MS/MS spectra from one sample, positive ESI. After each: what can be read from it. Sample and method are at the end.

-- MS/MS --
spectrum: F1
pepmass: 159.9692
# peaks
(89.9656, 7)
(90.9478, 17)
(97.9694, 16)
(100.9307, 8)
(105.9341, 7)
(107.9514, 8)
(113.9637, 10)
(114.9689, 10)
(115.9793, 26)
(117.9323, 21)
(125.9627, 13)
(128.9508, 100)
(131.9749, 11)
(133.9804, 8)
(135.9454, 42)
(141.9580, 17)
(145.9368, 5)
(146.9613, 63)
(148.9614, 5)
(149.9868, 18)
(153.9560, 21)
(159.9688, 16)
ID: Reads as inorganic or metal-containing ion. Observed at 14.9 min.

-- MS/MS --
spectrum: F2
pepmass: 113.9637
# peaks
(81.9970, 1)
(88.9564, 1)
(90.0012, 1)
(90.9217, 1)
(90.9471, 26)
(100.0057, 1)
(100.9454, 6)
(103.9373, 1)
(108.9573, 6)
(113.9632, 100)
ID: Reads as inorganic or metal-containing ion. Observed at 14.9 min.

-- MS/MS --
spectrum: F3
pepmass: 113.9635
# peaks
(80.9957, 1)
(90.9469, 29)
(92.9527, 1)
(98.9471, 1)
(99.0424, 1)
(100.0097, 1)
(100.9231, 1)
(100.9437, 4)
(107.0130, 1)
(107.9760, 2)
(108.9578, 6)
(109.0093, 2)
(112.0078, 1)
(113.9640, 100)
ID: Reads as inorganic or metal-containing ion. Observed at 14.9 min.

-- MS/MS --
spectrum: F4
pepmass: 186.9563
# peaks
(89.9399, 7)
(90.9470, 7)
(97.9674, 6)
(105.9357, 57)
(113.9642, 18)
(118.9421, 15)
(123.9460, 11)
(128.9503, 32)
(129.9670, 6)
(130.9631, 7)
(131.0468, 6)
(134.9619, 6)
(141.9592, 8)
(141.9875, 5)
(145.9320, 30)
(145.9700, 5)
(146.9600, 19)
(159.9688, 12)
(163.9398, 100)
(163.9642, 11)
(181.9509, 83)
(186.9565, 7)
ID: Reads as inorganic or metal-containing ion. Observed at 14.9 min.

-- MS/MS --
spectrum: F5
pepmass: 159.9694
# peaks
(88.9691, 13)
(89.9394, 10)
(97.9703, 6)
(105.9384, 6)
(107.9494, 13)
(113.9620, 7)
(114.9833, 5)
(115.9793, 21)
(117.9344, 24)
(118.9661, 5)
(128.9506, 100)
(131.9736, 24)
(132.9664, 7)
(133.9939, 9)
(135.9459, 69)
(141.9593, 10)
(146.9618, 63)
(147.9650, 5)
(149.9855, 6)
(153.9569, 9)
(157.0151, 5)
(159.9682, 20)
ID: Reads as inorganic or metal-containing ion. Observed at 14.9 min.

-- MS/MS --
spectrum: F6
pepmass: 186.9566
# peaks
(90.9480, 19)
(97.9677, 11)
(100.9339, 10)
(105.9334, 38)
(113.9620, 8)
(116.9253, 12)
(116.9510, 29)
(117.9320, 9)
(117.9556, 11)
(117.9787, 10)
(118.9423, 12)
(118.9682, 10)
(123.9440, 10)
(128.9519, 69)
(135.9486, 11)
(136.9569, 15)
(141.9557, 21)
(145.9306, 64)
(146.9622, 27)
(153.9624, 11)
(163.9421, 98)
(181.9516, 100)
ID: Reads as inorganic or metal-containing ion. Observed at 14.9 min.

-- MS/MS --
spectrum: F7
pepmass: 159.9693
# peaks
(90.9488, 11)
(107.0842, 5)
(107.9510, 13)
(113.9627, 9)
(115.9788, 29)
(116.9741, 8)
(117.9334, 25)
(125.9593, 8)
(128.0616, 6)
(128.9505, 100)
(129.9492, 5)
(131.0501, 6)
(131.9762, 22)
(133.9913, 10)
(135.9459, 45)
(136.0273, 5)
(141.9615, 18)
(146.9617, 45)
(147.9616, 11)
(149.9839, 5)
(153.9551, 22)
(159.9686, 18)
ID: Reads as inorganic or metal-containing ion. Observed at 14.9 min.

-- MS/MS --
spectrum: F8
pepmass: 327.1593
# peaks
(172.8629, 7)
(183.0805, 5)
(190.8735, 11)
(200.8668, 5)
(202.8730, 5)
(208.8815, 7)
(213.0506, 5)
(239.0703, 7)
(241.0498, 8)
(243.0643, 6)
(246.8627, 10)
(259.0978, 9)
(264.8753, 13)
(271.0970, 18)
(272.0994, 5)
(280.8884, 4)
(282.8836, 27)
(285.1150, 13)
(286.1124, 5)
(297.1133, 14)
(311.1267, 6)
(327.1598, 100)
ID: Likely formula C20H22O4 ([M+H]+, ion C20H23O4+). Observed at 14.9 min.

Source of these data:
Source: Citrus sinensis
Acquired on: maXis 4G
Preparation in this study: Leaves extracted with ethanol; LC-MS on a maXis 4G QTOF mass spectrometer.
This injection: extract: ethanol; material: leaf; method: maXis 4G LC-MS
Title: UCR citrus survivor study orchard samples 2018
